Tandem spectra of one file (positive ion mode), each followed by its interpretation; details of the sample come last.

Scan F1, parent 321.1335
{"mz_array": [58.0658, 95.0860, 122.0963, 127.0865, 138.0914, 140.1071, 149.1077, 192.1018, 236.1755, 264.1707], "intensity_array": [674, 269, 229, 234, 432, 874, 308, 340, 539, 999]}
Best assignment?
C17H21O6+; most likely C17H20O6 as [M+H]+. No structure assigned. Some main peaks are unassigned, so the spectrum may be mixed. Eluted at 209 s.

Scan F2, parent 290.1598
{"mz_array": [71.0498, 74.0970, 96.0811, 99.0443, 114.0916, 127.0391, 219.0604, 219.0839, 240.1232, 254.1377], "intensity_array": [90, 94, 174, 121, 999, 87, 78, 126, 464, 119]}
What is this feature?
C13H24NO6+; most likely C13H23NO6 as [M+H]+. No structure assigned. Eluted at 211 s.
Peaks: m/z 240.1232 C12H18NO4+; m/z 127.0391 C6H7O3+; m/z 114.0916 C6H12NO+; m/z 99.0443 C5H7O2+; m/z 96.0811 C6H10N+; m/z 74.0970 C4H12N+; m/z 71.0498 C4H7O+

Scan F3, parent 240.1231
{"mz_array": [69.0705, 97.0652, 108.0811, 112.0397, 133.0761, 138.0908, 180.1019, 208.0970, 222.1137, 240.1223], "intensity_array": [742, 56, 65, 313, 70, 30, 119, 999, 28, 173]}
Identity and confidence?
C12H18NO4+; most likely C12H17NO4 as [M+H]+. No structure assigned. Eluted at 215 s.
Peaks: m/z 240.1223 C12H18NO4+ (precursor); m/z 208.0970 C11H14NO3+; m/z 180.1019 C10H14NO2+; m/z 112.0397 C5H6NO2+; m/z 108.0811 C7H10N+; m/z 97.0652 C6H9O+; m/z 69.0705 C5H9+

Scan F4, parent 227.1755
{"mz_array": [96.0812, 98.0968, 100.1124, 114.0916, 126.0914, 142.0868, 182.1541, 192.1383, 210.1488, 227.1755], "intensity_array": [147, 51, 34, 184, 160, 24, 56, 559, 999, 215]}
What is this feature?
C12H23N2O2+; most likely C12H22N2O2 as [M+H]+. No structure assigned. Eluted at 218 s.
Peaks: m/z 227.1755 C12H23N2O2+ (precursor); m/z 210.1488 C12H20NO2+; m/z 192.1383 C12H18NO+; m/z 182.1541 C11H20NO+; m/z 126.0914 C7H12NO+; m/z 114.0916 C6H12NO+; m/z 98.0968 C6H12N+; m/z 96.0812 C6H10N+

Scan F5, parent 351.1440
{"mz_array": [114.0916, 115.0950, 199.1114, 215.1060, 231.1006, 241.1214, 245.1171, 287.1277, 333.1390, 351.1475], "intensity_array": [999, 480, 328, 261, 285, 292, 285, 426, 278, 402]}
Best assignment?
Best ion formula, uncertain: C18H23O7+. This ion alone may not settle the call. Eluted at 223 s.

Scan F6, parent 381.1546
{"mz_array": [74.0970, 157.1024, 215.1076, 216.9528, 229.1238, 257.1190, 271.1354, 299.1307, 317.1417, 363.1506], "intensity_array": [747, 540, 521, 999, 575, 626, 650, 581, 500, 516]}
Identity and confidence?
C19H25O8+; most likely C19H24O8 as [M+H]+. No structure assigned. Eluted at 223 s.
Structure candidates for C19H24O8 [M+H]+, most likely first: 8-Oxodiacetoxyscirpenol, CC(=O)OCC12CC(=O)C(C)=CC1OC1C(O)C(OC(C)=O)C2(C)C12CO2: 0.18; 3,15-Diacetyldeoxynivalenol, CC(=O)OCC12C(C=C(C)C(=O)C1O)OC1C(OC(C)=O)CC2(C)C12CO2: 0.17; CC(=O)OCC12C(C=C(C)C(=O)C1OC(C)=O)OC1C(O)CC2(C)C12CO2: 0.11; CC(=O)OCC12C(C=C(C)C(=O)C1O)OC1CC(OC(C)=O)C2(C)C12CO2: 0.06; none of these: 0.48
Peaks: m/z 257.1190 C16H17O3+; m/z 229.1238 C15H17O2+; m/z 215.1076 C14H15O2+; m/z 157.1024 C12H13+

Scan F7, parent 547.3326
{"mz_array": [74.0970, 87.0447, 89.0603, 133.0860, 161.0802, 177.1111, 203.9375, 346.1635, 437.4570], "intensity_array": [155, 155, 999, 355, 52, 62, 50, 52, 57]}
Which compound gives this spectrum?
Likely dodecaethylene glycol, OCCOCCOCCOCCOCCOCCOCCOCCOCCOCCOCCOCCO (C24H50O13, [M+H]+). Eluted at 225 s.
Structure candidates for C24H50O13 [M+H]+, most likely first: dodecaethylene glycol, OCCOCCOCCOCCOCCOCCOCCOCCOCCOCCOCCOCCO: 0.82; none of these: 0.18
Peaks: m/z 133.0860 C6H13O3+; m/z 89.0603 C4H9O2+; m/z 87.0447 C4H7O2+

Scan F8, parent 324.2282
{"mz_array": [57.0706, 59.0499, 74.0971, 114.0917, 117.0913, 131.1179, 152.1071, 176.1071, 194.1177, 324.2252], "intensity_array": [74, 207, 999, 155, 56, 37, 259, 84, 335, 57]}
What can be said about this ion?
Fragments with one fitting formula: 152.1071 C9H14NO+, 117.0913 C6H13O2+, 114.0917 C6H12NO+, 74.0971 C4H12N+, 59.0499 C3H7O+, 57.0706 C4H9+. Eluted at 226 s.

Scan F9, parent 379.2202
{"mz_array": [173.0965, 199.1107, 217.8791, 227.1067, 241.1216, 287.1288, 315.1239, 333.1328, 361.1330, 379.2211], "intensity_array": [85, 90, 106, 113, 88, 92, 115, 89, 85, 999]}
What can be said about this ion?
C18H32N2NaO5+; most likely C18H32N2O5 as [M+Na]+. No structure assigned. This ion alone may not settle the call. Eluted at 227 s.
Peaks: m/z 379.2211 C18H32N2NaO5+ (precursor); m/z 227.1067 C15H15O2+; m/z 199.1107 C12H16NaO+; m/z 173.0965 C12H13O+

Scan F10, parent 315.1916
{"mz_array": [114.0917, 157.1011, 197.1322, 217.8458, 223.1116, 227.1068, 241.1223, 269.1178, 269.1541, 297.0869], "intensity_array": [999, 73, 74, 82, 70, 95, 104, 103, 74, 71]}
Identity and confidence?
Fragments with one fitting formula: 114.0917 C6H12NO+. Eluted at 234 s.

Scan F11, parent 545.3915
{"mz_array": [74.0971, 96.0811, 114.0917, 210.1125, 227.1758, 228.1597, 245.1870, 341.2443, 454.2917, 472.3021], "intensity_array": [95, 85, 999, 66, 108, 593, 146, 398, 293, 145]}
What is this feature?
C27H53N4O7+; most likely C27H49N3O7 as [M+NH4]+. No structure assigned. Eluted at 242 s.
Peaks: m/z 472.3021 C23H42N3O7+; m/z 341.2443 C18H33N2O4+; m/z 245.1870 C12H25N2O3+; m/z 228.1597 C12H22NO3+; m/z 227.1758 C12H23N2O2+; m/z 210.1125 C11H16NO3+; m/z 114.0917 C6H12NO+; m/z 96.0811 C6H10N+; m/z 74.0971 C4H12N+

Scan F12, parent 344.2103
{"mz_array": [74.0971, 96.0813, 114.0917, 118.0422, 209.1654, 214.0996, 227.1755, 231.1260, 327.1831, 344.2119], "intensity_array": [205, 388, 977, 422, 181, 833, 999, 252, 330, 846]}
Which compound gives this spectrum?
Fragments with one fitting formula: 114.0917 C6H12NO+, 96.0813 C6H10N+, 74.0971 C4H12N+. Eluted at 243 s.

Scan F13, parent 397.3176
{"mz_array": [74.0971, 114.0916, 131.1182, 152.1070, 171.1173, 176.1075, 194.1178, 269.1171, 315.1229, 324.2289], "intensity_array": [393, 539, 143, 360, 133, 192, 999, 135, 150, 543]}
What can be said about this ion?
Candidate ion formulas, none certain: C21H41N4O3+, score 0.28. Fragments with one fitting formula: 171.1173 C13H15+, 131.1182 C6H15N2O+, 114.0916 C6H12NO+, 74.0971 C4H12N+. Eluted at 248 s.

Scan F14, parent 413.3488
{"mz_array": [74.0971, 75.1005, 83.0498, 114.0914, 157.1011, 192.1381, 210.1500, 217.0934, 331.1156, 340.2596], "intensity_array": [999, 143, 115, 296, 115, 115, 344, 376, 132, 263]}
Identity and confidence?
Fragments with one fitting formula: 114.0914 C6H12NO+, 83.0498 C5H7O+, 74.0971 C4H12N+. Eluted at 259 s.

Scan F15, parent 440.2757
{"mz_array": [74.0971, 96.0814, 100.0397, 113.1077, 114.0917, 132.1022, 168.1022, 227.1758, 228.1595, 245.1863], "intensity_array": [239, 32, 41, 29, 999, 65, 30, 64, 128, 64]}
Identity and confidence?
C22H38N3O6+; most likely C11H17NO3 as [2M+NH4]+. No structure assigned. This ion alone may not settle the call. Eluted at 267 s.
Peaks: m/z 245.1863 C12H25N2O3+; m/z 228.1595 C12H22NO3+; m/z 227.1758 C12H23N2O2+; m/z 132.1022 C6H14NO2+; m/z 114.0917 C6H12NO+; m/z 100.0397 C4H6NO2+; m/z 74.0971 C4H12N+

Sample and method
Source given for the study: environmental samples
Instrument: Q Exactive HF
Preparation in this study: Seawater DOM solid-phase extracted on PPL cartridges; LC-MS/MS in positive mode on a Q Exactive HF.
Run details: setting: ocean cast 12; extract: PPL solid-phase extraction; method: LC-MS/MS positive mode, Q Exactive HF; material: seawater dissolved organic matter
Title: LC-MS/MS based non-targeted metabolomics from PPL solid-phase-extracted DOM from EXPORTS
Keywords: DOM, LC-MS/MS
Accession: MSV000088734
